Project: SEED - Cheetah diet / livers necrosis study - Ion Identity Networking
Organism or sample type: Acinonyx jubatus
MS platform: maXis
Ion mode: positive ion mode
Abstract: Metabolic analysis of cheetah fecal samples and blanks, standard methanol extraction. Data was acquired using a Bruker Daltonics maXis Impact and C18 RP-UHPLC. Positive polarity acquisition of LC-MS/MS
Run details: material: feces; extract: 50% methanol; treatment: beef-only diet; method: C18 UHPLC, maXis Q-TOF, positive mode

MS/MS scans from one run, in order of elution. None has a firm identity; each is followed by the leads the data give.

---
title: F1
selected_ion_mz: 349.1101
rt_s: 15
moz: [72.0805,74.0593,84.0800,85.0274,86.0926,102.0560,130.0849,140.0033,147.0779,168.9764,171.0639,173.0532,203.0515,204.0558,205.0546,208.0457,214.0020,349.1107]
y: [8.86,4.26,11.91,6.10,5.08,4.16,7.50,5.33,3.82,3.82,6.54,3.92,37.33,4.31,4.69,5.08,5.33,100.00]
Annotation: Neutral losses: C6H10O4 to 203.0515. Small ions: 84.0800 C5H10N+, 74.0593 C3H8NO+, 72.0805 C4H10N+.

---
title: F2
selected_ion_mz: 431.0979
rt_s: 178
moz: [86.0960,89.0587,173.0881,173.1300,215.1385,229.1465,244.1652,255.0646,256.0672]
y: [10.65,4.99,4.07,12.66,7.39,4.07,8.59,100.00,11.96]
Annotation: Neutral losses: C6H8O6 to 255.0646. Small ions: 86.0960 C5H12N+.

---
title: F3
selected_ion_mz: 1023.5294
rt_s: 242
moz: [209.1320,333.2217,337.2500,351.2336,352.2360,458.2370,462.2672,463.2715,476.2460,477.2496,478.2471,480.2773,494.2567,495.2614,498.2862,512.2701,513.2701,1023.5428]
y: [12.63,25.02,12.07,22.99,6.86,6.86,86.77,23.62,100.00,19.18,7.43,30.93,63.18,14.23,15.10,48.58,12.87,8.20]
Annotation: Ion formula probably C52H83N2O14S2+. Another ion of the same compound would help confirm this.
Peak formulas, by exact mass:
- 333.2217 C24H29O+
- 337.2500 C16H37N2O3S+
- 351.2336 C21H35O2S+
- 476.2460 C26H38NO5S+

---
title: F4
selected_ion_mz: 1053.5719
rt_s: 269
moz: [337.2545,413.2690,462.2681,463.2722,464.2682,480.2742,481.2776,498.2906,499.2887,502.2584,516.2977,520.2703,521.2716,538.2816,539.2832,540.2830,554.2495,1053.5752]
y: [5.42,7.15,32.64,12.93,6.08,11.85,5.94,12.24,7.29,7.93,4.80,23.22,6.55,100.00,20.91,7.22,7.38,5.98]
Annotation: Composition C52H90N2NaO14S2+; not identified further. Some main peaks are unassigned, so the spectrum may be mixed.

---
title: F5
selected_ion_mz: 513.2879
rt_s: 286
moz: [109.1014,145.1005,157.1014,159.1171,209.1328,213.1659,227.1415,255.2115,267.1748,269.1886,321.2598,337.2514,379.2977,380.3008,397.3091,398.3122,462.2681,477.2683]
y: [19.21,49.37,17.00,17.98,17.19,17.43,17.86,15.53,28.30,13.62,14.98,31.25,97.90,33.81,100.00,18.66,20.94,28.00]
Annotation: Small ions: 145.1005 C11H13+, 109.1014 C8H13+.

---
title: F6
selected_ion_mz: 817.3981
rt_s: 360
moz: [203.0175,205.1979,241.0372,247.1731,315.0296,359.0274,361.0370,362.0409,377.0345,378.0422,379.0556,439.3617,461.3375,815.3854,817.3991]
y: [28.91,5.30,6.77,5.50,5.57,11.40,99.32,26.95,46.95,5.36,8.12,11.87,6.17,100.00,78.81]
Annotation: Composition C41H62NaO15+; not identified further. Class: Prenol lipids.
Peak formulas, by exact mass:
- 203.0175 C7H7O7+
- 361.0370 C11H14NaO12+
- 461.3375 C30H46NaO2+
- 817.3991 precursor
